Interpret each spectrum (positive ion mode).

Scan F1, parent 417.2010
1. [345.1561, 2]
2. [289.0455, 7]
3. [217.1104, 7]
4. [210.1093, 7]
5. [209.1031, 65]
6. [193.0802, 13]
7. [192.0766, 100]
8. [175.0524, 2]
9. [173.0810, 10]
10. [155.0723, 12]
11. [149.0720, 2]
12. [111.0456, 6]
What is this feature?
Best ion formula, uncertain: C18H25N8O4+. Another ion of the same compound would help confirm this. Estimated probability 0.71. Observed at 47 s.
Peaks:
- m/z 111.0456 C6H7O2+
- m/z 192.0766 C9H10N3O2+
- m/z 209.1031 C9H13N4O2+
- m/z 289.0455 C9H5N8O4+

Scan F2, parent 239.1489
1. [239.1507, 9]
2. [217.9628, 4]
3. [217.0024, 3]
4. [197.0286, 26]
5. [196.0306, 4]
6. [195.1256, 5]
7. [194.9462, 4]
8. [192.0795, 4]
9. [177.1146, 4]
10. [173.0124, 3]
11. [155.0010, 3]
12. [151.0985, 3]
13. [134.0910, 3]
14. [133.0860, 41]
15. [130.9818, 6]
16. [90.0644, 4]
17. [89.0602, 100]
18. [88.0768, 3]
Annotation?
[M+H]+ of C10H22O6; a weak lead is pentaethylene glycol, OCCOCCOCCOCCOCCO or something close to it. Class: Organooxygen compounds. Estimated probability 0.64. Observed at 52 s.
Peaks:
- m/z 89.0602 C4H9O2+
- m/z 239.1507 C10H23O6+ (precursor)
Ranked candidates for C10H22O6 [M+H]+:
- 0.43 pentaethylene glycol, OCCOCCOCCOCCOCCO
- 0.57 none of these

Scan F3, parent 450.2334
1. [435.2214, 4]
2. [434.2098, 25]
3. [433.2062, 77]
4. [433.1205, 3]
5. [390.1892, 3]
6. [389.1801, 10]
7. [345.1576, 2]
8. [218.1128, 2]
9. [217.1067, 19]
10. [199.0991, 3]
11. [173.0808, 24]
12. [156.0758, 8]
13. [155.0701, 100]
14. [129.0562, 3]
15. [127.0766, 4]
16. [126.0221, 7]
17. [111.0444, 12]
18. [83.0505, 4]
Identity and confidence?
Likely 1,4,7,14,17,20-hexaoxacyclohexacosane-8,13,21,26-tetrone, O=C1CCCCC(=O)OCCOCCOC(=O)CCCCC(=O)OCCOCCO1 (C20H32O10, [M+NH4]+). Class: Carboxylic acids and derivatives. Estimated probability 0.74. Observed at 45 s.
Peaks:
- m/z 111.0444 C6H7O2+
- m/z 217.1067 C10H17O5+
- m/z 389.1801 C18H29O9+ loss of C2H7NO
- m/z 433.2062 C20H33O10+ loss of NH3
Ranked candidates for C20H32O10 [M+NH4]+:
- 0.74 1,4,7,14,17,20-hexaoxacyclohexacosane-8,13,21,26-tetrone, O=C1CCCCC(=O)OCCOCCOC(=O)CCCCC(=O)OCCOCCO1
- 0.26 none of these

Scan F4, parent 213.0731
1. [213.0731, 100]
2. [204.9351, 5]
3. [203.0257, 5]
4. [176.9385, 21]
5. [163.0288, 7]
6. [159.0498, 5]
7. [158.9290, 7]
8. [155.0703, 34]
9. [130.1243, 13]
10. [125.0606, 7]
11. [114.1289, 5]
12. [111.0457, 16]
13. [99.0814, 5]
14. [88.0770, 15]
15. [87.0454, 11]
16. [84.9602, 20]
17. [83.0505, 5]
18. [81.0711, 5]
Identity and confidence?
Best ion formula, uncertain: C8H14NaO5+. A better scan would help confirm this. Observed at 66 s.

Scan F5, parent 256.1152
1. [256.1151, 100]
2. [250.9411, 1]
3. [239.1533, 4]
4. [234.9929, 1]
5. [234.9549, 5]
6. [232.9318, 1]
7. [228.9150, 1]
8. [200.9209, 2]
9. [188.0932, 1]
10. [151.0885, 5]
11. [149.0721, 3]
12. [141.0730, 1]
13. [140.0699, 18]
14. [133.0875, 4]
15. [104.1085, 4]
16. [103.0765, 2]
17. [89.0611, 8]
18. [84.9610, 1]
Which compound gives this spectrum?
Ion C10H19NNaO5+, likely [M+Na]+ of C10H19NO5; structure open. A better scan would help confirm this. Estimated probability 0.85. Observed at 63 s.
Peaks:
- m/z 89.0611 C4H9O2+
- m/z 103.0765 C5H11O2+
- m/z 104.1085 C5H14NO+
- m/z 188.0932 C8H14NO4+ loss of C2H5NaO
- m/z 256.1151 C10H19NNaO5+ (precursor)

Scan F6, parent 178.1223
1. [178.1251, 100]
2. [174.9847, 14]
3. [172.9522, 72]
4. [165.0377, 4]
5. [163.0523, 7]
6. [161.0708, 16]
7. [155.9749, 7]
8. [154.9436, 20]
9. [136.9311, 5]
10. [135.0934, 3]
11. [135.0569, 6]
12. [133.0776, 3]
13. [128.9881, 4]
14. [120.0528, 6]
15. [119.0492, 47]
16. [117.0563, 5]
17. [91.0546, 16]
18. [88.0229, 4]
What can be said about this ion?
Neutral losses: C3H9N to 119.0492. Small ions: 91.0546 C7H7+. Observed at 41 s.

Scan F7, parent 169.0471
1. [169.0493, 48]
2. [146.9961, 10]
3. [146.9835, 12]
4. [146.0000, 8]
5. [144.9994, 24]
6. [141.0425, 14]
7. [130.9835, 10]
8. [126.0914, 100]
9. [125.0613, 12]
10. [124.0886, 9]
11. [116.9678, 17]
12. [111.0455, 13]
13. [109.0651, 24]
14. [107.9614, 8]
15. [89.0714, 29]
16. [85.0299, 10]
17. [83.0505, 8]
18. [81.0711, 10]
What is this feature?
Best ion formula, uncertain: C6H10NaO4+. A better scan would help confirm this. Much of the strong signal is not assigned to this ion. Observed at 54 s.

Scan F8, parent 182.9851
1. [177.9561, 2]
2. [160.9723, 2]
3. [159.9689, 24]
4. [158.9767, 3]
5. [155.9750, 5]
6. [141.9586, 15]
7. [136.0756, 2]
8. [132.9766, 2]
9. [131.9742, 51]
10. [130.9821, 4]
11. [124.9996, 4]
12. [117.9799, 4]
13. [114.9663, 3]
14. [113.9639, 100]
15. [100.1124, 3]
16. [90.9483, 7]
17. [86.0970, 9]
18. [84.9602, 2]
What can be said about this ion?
Reads as inorganic or metal-containing ion. Estimated probability 0.80. Observed at 70 s.

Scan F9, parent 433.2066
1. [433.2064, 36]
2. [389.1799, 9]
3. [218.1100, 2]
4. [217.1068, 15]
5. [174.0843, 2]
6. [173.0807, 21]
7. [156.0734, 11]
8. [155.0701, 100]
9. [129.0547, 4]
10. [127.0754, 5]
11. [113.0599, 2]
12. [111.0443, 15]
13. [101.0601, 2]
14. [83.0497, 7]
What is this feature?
[M+H]+ of C20H32O10; best candidate, uncertain: 1,4,7,14,17,20-hexaoxacyclohexacosane-8,13,21,26-tetrone, O=C1CCCCC(=O)OCCOCCOC(=O)CCCCC(=O)OCCOCCO1. Class: Carboxylic acids and derivatives. Estimated probability 0.67. Observed at 50 s.
Peaks:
- m/z 83.0497 C5H7O+
- m/z 111.0443 C6H7O2+
- m/z 127.0754 C7H11O2+
- m/z 129.0547 C6H9O3+
- m/z 217.1068 C10H17O5+
- m/z 389.1799 C18H29O9+ loss of C2H4O
- m/z 433.2064 C20H33O10+ (precursor)
Ranked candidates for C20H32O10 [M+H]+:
- 0.67 1,4,7,14,17,20-hexaoxacyclohexacosane-8,13,21,26-tetrone, O=C1CCCCC(=O)OCCOCCOC(=O)CCCCC(=O)OCCOCCO1
- 0.33 none of these

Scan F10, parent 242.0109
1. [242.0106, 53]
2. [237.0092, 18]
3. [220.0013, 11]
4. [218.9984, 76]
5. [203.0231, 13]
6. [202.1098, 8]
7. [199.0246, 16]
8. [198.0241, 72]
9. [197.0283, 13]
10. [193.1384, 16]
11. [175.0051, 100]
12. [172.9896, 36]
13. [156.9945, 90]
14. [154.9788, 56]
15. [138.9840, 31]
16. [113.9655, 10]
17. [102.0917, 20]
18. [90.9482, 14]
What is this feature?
Likely iron adduct ion: FeC8H12NO4+. Estimated probability 0.91. Observed at 51 s.

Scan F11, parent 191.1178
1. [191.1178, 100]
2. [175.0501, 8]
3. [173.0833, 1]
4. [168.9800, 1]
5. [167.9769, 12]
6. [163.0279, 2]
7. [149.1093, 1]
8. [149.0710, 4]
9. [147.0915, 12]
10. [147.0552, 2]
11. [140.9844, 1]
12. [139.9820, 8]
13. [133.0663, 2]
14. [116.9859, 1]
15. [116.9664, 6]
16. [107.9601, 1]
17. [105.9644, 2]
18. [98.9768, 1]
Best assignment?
Best ion formula, uncertain: C11H15N2O+. A better scan would help confirm this. Observed at 63 s.

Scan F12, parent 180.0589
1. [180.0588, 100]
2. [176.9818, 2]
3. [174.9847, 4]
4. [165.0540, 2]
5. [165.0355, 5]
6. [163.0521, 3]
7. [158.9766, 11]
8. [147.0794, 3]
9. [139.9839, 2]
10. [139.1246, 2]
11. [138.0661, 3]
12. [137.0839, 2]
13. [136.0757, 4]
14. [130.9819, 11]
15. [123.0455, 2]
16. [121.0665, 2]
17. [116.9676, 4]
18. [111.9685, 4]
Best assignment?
Not annotated. Observed at 46 s.

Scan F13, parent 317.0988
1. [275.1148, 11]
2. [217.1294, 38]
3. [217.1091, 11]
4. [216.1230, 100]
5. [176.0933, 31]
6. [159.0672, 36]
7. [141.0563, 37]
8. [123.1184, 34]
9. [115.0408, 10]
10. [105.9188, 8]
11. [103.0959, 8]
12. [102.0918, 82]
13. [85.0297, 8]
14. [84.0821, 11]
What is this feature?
Small ions: 123.1184 C9H15+, 85.0297 C4H5O2+, 84.0821 C5H10N+. Observed at 67 s.

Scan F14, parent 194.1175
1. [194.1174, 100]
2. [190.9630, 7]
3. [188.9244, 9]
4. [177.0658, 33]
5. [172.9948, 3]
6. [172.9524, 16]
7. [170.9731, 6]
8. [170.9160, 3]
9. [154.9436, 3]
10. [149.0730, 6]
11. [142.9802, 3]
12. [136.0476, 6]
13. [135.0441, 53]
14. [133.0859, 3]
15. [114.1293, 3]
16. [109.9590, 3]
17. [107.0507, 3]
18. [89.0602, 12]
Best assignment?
Composition C11H16NO2+; not identified further. Observed at 56 s.

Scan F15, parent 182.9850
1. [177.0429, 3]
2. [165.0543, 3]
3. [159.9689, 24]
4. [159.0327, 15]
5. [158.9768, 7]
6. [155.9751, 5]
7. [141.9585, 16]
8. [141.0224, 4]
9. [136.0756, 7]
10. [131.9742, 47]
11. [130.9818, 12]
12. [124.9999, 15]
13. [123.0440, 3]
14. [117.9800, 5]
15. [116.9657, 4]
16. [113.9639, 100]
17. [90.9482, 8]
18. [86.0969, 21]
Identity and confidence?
Reads as inorganic or metal-containing ion. Estimated probability 0.80. Observed at 47 s.

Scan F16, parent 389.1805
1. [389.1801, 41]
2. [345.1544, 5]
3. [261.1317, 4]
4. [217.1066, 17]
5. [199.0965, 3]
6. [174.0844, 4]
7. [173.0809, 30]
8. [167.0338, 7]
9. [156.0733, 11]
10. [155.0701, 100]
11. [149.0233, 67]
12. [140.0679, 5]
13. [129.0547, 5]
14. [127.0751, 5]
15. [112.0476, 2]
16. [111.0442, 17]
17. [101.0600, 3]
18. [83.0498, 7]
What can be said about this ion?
[M+H]+ of C18H28O9; best candidate, uncertain: 1,4,7,14,17-pentaoxacyclotricosane-8,13,18,23-tetrone, O=C1CCCCC(=O)OCCOC(=O)CCCCC(=O)OCCOCCO1. Estimated probability 0.65. Observed at 68 s.
Peaks:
- m/z 83.0498 C5H7O+
- m/z 111.0442 C6H7O2+
- m/z 127.0751 C7H11O2+
- m/z 129.0547 C6H9O3+
- m/z 149.0233 C8H5O3+
- m/z 167.0338 C8H7O4+
- m/z 217.1066 C10H17O5+
- m/z 261.1317 C12H21O6+
- m/z 345.1544 C16H25O8+ loss of C2H4O
- m/z 389.1801 C18H29O9+ (precursor)
Ranked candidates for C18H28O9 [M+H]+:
- 0.65 1,4,7,14,17-pentaoxacyclotricosane-8,13,18,23-tetrone, O=C1CCCCC(=O)OCCOC(=O)CCCCC(=O)OCCOCCO1
- 0.35 none of these

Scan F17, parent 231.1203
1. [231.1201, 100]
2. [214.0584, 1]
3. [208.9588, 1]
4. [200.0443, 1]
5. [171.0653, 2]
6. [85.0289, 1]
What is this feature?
Best ion formula, uncertain: C9H20NaO5+. A better scan would help confirm this. Observed at 63 s.

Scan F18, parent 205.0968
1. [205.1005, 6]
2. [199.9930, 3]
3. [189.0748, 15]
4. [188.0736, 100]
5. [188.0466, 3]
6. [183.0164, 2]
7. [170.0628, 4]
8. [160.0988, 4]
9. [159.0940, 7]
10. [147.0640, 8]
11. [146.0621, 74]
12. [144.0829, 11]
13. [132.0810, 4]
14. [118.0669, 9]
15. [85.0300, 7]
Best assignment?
Best ion formula, uncertain: C11H13N2O2+. A better scan would help confirm this. Observed at 53 s.

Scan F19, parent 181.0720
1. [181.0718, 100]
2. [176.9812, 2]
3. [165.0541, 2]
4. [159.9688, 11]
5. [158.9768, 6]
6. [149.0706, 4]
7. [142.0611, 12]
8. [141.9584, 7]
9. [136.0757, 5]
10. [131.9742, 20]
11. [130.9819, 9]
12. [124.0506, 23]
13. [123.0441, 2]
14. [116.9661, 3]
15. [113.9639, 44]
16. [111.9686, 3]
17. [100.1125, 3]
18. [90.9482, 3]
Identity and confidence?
Composition C7H9N4O2+; not identified further. Observed at 58 s.

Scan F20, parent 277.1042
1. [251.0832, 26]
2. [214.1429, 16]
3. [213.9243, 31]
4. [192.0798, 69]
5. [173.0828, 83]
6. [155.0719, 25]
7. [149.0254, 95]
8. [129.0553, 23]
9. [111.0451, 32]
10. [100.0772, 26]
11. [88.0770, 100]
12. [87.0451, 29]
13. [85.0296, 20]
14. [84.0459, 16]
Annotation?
Small ions: 100.0772 C5H10NO+, 88.0770 C4H10NO+, 87.0451 C4H7O2+, 85.0296 C4H5O2+, 84.0459 C4H6NO+. Observed at 42 s.

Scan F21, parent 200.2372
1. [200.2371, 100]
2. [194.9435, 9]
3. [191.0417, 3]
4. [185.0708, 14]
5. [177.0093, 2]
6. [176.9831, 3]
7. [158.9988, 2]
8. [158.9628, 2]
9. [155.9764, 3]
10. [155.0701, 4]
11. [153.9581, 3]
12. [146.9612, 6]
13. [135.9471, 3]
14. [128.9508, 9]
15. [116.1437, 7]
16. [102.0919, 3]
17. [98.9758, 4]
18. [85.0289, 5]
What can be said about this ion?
Composition C13H30N+; not identified further. Observed at 58 s.

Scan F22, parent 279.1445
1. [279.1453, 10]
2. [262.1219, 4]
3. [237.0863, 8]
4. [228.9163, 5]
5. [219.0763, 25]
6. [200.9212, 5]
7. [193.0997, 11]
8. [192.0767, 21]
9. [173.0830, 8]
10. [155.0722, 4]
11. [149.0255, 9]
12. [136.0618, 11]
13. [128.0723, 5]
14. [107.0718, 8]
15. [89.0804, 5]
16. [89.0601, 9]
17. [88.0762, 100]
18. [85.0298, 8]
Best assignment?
Ion C13H19N4O3+, likely [M+H]+ of C13H18N4O3; structure open. Estimated probability 0.87. Observed at 65 s.
Peaks:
- m/z 85.0298 C4H5O2+
- m/z 88.0762 C4H10NO+
- m/z 107.0718 C4H11O3+
- m/z 128.0723 C6H10NO2+
- m/z 192.0767 C9H10N3O2+ loss of C4H9NO
- m/z 219.0763 C11H11N2O3+ loss of C2H8N2
- m/z 262.1219 C13H16N3O3+ loss of NH3
- m/z 279.1453 C13H19N4O3+ (precursor)

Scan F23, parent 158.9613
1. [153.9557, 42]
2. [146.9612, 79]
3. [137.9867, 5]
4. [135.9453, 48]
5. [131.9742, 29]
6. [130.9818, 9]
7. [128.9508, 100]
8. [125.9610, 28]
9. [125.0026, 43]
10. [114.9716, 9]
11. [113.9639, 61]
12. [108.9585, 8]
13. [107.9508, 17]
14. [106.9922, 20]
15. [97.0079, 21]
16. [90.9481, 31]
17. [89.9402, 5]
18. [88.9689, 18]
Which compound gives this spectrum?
Reads as inorganic or metal-containing ion. Estimated probability 0.80. Observed at 49 s.

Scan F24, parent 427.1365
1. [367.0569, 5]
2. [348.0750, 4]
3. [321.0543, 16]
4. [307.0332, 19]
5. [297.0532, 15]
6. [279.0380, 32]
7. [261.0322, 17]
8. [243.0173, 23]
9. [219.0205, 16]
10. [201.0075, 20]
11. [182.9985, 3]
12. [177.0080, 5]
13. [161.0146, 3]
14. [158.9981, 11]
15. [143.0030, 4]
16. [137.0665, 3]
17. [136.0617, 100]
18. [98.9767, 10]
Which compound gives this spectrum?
Best ion formula, uncertain: C18H28KO9+. Another ion of the same compound would help confirm this. Much of the strong signal is not assigned to this ion. Observed at 59 s.

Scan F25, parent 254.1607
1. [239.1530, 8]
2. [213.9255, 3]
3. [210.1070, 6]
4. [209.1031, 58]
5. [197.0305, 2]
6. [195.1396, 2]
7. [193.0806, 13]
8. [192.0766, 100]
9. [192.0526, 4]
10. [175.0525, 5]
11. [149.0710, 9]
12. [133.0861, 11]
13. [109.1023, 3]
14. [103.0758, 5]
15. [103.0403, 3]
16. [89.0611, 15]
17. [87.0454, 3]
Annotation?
Neutral losses: C2H7N to 209.1031. Small ions: 89.0611 C4H9O2+. Observed at 51 s.

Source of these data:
Organism or sample type: Homo sapiens
MS platform: Q Exactive
Preparation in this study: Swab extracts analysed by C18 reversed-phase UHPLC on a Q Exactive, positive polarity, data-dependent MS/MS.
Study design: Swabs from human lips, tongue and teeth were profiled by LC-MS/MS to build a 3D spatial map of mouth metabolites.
Method: C18 RP-UHPLC, Q Exactive, positive mode
Material: mouth swab
Dataset: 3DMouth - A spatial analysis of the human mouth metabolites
